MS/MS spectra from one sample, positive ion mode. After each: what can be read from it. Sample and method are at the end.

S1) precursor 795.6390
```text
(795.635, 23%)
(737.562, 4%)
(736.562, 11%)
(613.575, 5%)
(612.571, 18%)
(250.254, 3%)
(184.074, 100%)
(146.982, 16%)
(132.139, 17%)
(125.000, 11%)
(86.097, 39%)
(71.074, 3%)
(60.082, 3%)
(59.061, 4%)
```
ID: Ion formula probably C44H89N2NaO6P+. Estimated probability 0.54. Eluted at 827 s.
Peak assignments: m/z 86.097 C5H12N+ | m/z 132.139 C7H18NO+ | m/z 736.562 C41H80NNaO6P+ (loss of C3H9N) | m/z 795.635 C44H89N2NaO6P+ (precursor)

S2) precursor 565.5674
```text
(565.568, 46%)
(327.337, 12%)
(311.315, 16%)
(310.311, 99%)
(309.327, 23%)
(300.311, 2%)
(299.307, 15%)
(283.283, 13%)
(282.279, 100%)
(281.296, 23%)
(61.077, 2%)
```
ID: [M+H]+ of C36H72N2O2; probably N-[2-(hexadecanoylamino)ethyl]octadecanamide, CCCCCCCCCCCCCCCCCC(=O)NCCNC(=O)CCCCCCCCCCCCCCC or a near isomer. Likely class: Fatty Acyls. Estimated probability 0.73. Eluted at 827 s.
Peak assignments: m/z 281.296 C18H37N2+ | m/z 282.279 C18H36NO+ | m/z 299.307 C18H39N2O+ | m/z 309.327 C20H41N2+ | m/z 310.311 C20H40NO+ | m/z 327.337 C20H43N2O+ | m/z 565.568 C36H73N2O2+ (precursor)
Structure candidates for C36H72N2O2 [M+H]+, most likely first: N-[2-(hexadecanoylamino)ethyl]octadecanamide, CCCCCCCCCCCCCCCCCC(=O)NCCNC(=O)CCCCCCCCCCCCCCC 0.73 | none of these 0.27

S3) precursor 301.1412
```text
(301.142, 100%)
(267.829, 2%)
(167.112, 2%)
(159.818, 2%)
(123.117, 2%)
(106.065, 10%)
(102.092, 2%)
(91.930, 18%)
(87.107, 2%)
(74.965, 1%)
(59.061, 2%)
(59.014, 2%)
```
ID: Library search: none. Formula: undetermined. Low-mass fragments fit 106.065 C7H8N+, 59.061 C2H7N2+, 59.014 C2H3O2+. Eluted at 829 s.

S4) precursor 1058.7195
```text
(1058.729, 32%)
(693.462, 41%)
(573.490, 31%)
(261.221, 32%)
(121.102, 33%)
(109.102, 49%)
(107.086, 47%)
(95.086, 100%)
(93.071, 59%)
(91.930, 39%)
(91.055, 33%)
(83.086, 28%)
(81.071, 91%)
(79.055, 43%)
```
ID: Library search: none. Formula: undetermined. Low-mass fragments fit 121.102 C9H13+, 109.102 C8H13+, 107.086 C8H11+, 95.086 C7H11+, 93.071 C7H9+, 91.055 C7H7+, 83.086 C6H11+, 81.071 C6H9+, 79.055 C6H7+. Commonly read as 91.055 (benzyl or tropylium), though other structures fit. Eluted at 829 s.

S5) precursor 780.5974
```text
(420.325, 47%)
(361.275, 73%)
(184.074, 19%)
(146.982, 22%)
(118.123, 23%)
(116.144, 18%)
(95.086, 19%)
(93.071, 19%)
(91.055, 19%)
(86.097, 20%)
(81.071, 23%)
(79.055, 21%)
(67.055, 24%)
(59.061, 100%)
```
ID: Ion formula probably C45H83NO7P+. A better scan would help confirm this. Estimated probability 0.73. Eluted at 829 s.
Peak assignments: m/z 67.055 C5H7+ | m/z 79.055 C6H7+ | m/z 81.071 C6H9+ | m/z 86.097 C5H12N+ | m/z 91.055 C7H7+ | m/z 93.071 C7H9+ | m/z 95.086 C7H11+ | m/z 116.144 C7H18N+ | m/z 118.123 C6H16NO+ | m/z 361.275 C23H37O3+ | m/z 420.325 C22H47NO4P+

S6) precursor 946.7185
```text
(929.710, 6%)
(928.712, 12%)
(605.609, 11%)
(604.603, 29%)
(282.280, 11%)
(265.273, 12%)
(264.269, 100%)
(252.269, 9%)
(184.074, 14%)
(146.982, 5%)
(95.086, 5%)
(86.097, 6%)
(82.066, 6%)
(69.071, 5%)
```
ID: Likely formula C52H99NO13 ([M+H]+, ion C52H100NO13+). Likely class: Sphingolipids. Estimated probability 0.86. Eluted at 830 s.
Peak assignments: m/z 69.071 C5H9+ | m/z 82.066 C5H8N+ | m/z 86.097 C5H12N+ | m/z 95.086 C7H11+ | m/z 252.269 C17H34N+ | m/z 264.269 C18H34N+ | m/z 282.280 C18H36NO+ | m/z 604.603 C40H78NO2+ | m/z 928.712 C52H98NO12+ (loss of H2O)

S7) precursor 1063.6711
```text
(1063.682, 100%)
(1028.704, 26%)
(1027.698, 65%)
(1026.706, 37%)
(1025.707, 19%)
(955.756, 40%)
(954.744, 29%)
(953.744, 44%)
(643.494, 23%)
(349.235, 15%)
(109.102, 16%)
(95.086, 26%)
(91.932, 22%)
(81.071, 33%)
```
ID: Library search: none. Formula: undetermined. Losses from the precursor: HCl to 1027.698. Low-mass fragments fit 109.102 C8H13+, 95.086 C7H11+, 81.071 C6H9+. Eluted at 831 s.

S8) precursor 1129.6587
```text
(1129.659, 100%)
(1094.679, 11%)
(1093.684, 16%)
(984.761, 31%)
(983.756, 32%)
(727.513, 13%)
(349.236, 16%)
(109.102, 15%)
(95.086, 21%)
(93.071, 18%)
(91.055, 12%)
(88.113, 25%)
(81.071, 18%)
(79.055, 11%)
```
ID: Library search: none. Formula: undetermined. Losses from the precursor: HCl to 1093.684. Low-mass fragments fit 109.102 C8H13+, 95.086 C7H11+, 93.071 C7H9+, 91.055 C7H7+, 88.113 C5H14N+, 81.071 C6H9+, 79.055 C6H7+. Commonly read as 91.055 (benzyl or tropylium), though other structures fit. Eluted at 831 s.

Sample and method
MS platform: Q-Exactive
Preparation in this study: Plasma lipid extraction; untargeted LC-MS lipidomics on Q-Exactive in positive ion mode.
Sample: run type: pooled QC
Title: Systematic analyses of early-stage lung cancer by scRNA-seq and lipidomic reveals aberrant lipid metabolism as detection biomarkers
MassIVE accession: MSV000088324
